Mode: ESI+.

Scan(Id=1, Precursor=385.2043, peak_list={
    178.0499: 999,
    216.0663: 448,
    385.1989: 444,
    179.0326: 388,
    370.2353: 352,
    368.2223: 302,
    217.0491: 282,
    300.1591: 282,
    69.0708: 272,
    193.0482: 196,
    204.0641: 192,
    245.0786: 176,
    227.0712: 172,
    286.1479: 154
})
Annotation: Tentative composition C23H29O5+. This scan alone may not settle the call. Some main peaks are unassigned, so the spectrum may be mixed. Observed at 7.6 min.

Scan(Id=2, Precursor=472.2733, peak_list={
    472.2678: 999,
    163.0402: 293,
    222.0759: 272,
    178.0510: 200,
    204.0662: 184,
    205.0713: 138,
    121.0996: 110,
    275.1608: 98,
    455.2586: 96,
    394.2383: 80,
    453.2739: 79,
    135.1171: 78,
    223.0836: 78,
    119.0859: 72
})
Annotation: Tentative composition C27H38NO6+. Observed at 7.6 min.
Annotated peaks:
472.2678 C27H38NO6+ (precursor)
394.2383 C25H32NO3+ (C2H6O3 lost)
223.0836 C11H13NO4+•
222.0759 C11H12NO4+
205.0713 C8H13O6+
204.0662 C11H10NO3+
135.1171 C10H15+
119.0859 C9H11+
Possible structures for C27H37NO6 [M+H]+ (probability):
0.14 Memnobotrin B, CC(=O)OC1CCC2(C)C3Cc4c(O)cc5c(c4OC3(C)CCC2C1(C)C)CN(CCO)C5=O
0.86 something else

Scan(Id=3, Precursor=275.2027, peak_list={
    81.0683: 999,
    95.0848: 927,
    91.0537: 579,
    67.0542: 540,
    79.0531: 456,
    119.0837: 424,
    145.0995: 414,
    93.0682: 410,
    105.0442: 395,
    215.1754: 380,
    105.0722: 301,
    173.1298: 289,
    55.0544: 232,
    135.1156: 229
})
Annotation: The ion is C18H27O2+. This ion alone may not settle the call. Observed at 7.6 min.

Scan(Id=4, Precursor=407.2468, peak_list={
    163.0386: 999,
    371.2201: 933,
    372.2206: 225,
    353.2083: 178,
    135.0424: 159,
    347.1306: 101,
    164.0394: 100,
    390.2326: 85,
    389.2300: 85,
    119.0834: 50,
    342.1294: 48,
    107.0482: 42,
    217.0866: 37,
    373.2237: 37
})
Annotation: C23H35O6+; most likely C23H34O6 as [M+H]+. No structure assigned. Observed at 7.6 min.
Annotated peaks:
389.2300 C23H33O5+ (H2O lost)
371.2201 C23H31O4+ (2 H2O lost)
353.2083 C23H29O3+ (3 H2O lost)
163.0386 C9H7O3+
107.0482 C7H7O+
Possible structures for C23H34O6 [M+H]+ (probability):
0.14 Strophanthidol, CC12CCC3C(CCC4(O)CC(O)CCC34CO)C1(O)CCC2C1=CC(=O)OC1
0.86 something else

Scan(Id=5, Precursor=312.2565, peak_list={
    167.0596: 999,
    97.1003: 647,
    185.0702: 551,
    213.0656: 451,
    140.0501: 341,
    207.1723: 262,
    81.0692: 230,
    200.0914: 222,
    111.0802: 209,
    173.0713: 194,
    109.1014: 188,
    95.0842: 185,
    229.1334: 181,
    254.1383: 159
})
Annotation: Tentative composition C18H34NO3+. Some main peaks are unassigned, so the spectrum may be mixed. Observed at 7.6 min.

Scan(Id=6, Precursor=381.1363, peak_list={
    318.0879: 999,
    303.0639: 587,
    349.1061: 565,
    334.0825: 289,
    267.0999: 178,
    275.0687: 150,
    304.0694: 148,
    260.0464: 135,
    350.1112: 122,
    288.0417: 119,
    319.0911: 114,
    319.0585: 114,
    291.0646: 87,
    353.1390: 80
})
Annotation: Tentative composition C22H21O6+. Observed at 7.8 min.
Annotated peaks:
353.1390 C21H21O5+ (CO lost)
349.1061 C21H17O5+ (CH4O lost)
334.0825 C20H14O5+•
319.0585 C19H11O5+ (C3H10O lost)
318.0879 C20H14O4+•
303.0639 C19H11O4+ (C3H10O2 lost)
291.0646 C18H11O4+ (C4H10O2 lost)
275.0687 C18H11O3+ (C4H10O3 lost)
267.0999 C17H15O3+ (C5H6O3 lost)

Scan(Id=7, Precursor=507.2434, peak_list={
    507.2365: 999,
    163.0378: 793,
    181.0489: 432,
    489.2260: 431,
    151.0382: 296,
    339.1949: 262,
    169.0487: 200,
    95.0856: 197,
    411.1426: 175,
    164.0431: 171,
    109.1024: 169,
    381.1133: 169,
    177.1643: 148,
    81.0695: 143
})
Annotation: Tentative composition C30H35O7+. Observed at 7.8 min.
Annotated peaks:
507.2365 C30H35O7+ (precursor)
489.2260 C30H33O6+ (H2O lost)
411.1426 C23H23O7+ (C7H12 lost)
339.1949 C22H27O3+ (C8H8O4 lost)
181.0489 C9H9O4+
177.1643 C13H21+
169.0487 C8H9O4+
163.0378 C9H7O3+
151.0382 C8H7O3+
95.0856 C7H11+
81.0695 C6H9+

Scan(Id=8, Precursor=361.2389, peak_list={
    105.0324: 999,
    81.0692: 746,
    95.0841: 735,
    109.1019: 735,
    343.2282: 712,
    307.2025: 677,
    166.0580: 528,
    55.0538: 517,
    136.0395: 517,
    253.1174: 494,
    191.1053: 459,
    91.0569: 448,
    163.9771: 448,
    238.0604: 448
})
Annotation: Tentative composition C20H34NaO4+. This ion alone may not settle the call. Observed at 7.8 min.

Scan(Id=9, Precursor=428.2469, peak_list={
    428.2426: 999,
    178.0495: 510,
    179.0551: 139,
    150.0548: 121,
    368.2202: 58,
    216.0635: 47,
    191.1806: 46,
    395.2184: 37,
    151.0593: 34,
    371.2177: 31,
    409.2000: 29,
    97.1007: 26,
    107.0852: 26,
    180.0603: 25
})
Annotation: [M+H]+ of C25H33NO5; a weak lead is Stachybomycin E, CC(=O)OC1CCC2(C)C(CCC(C)C23Cc2c(O)cc4c(c2O3)CN=C4O)C1(C)C or something close to it. Observed at 7.8 min.
Annotated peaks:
428.2426 C25H34NO5+ (precursor)
368.2202 C23H30NO3+ (C2H4O2 lost)
216.0635 C12H10NO3+
178.0495 C9H8NO3+
150.0548 C8H8NO2+
107.0852 C8H11+
97.1007 C7H13+

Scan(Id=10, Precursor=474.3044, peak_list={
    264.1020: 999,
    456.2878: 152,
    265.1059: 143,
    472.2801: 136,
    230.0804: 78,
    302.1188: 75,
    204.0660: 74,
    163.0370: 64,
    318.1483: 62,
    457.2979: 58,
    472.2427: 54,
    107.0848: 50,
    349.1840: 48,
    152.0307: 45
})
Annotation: Precursor loses H2O to 456.2878. Low-mass fragments fit 107.0848 C8H11+. No formula scored well. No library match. Observed at 7.9 min.

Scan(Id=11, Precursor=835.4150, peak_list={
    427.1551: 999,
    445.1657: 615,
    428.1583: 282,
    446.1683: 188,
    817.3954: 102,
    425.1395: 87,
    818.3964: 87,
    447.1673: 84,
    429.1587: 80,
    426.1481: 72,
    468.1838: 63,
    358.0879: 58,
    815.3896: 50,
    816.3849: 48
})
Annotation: Tentative composition C41H64NaO16+. Observed at 8.1 min.
Annotated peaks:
817.3954 C41H62NaO15+ (H2O lost)

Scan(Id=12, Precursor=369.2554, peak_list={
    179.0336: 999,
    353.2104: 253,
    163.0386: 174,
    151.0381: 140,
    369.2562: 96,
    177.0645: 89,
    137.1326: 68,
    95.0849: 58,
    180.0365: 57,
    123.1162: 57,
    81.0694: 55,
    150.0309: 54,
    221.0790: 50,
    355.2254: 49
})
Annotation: Tentative composition C23H33N2O2+. This scan alone may not settle the call. Some main peaks are unassigned, so the spectrum may be mixed. Observed at 8.2 min.

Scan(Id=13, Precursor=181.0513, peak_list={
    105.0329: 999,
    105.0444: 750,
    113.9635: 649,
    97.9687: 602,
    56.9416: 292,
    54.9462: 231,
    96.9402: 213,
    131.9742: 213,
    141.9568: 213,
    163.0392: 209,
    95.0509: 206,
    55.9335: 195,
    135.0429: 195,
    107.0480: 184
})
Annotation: Precursor loses H2O to 163.0392, CH2O2 to 135.0429, C2H2O3 to 107.0480. Low-mass fragments fit 105.0444 C6H5N2+. No formula scored well. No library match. Observed at 8.2 min.

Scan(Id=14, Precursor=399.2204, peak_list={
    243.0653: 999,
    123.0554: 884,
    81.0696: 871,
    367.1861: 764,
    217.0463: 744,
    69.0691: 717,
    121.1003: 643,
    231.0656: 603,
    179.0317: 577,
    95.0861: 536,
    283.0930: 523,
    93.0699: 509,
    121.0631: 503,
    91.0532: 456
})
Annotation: Tentative composition C24H31O5+. Observed at 8.3 min.

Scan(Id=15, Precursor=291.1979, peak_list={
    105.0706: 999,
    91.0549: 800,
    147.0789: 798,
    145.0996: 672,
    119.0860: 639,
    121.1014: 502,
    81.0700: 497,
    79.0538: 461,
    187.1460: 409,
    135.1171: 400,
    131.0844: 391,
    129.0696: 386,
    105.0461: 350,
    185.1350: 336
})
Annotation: The ion is C18H27O3+. Observed at 8.4 min.

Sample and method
Organism or sample type: Stachybotrys
Mass spectrometer: Xevo G2 Q-Tof
Study design: Saprobic Stachybotrys fungi isolated from semi-arid regions of Brazil were cultured with different additives, likely to induce spirolactam/spirolactone metabolites. Each treatment has a matching blank (medium) sample.
Dataset: Stachybotrys at
MassIVE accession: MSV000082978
